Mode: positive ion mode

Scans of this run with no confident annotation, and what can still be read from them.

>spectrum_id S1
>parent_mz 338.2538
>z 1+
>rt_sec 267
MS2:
57.0340   32 "C3H5O+", 57.0703   17 "C4H9+", 67.0546   4
69.0702   4 "C5H9+", 71.0858   29 "C5H11+", 75.0443   34 "C3H7O2+"
81.0700   28 "C6H9+", 85.1013   17 "C6H13+", 87.0442   4
95.0855   32 "C7H11+", 131.0706   21 "C6H11O3+", 137.1327   7 "C10H17+"
155.1432   41 "C10H19O+", 156.1466   5, 168.1384   7 "C10H18NO+"
173.1540   4 "C10H21O2+", 229.1799   100 "C13H25O3+", 230.1832   17
303.2166   76 "C16H31O5+ loss of H2O + NH3", 304.2198   15
END
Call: [M+NH4]+ of C16H32O6; best candidate, uncertain: [3-(2,3-dihydroxypropoxy)-2-hydroxypropyl] decanoate, CCCCCCCCCC(=O)OCC(O)COCC(O)CO. Class: Glycerolipids.
Possible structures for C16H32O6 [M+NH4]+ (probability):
[3-(2,3-dihydroxypropoxy)-2-hydroxypropyl] decanoate, CCCCCCCCCC(=O)OCC(O)COCC(O)CO (51%)
[2-(2,3-dihydroxypropoxy)-3-hydroxypropyl] decanoate, CCCCCCCCCC(=O)OCC(CO)OCC(O)CO (4%)
none of these (45%)

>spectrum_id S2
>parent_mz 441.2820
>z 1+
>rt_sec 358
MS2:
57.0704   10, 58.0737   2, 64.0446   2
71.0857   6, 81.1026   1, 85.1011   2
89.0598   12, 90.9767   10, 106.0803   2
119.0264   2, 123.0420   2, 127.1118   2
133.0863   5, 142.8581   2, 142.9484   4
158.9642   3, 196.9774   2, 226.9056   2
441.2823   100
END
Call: By mass alone: 133.0863 C6H13O3+, 127.1118 C8H15O+, 89.0598 C4H9O2+, 85.1011 C6H13+, 71.0857 C5H11+, 57.0704 C4H9+. Often a marker: 133.0863 (polyethylene glycol unit), 89.0598 (polyethylene glycol unit); isomers are possible.

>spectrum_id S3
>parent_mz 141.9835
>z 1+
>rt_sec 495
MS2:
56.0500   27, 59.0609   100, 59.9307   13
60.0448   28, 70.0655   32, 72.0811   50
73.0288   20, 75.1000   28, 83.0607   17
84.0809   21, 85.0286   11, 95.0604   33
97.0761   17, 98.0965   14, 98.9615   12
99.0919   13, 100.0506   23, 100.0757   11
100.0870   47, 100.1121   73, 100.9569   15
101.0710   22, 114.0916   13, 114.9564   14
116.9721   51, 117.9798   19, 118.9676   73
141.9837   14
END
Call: Unassigned.
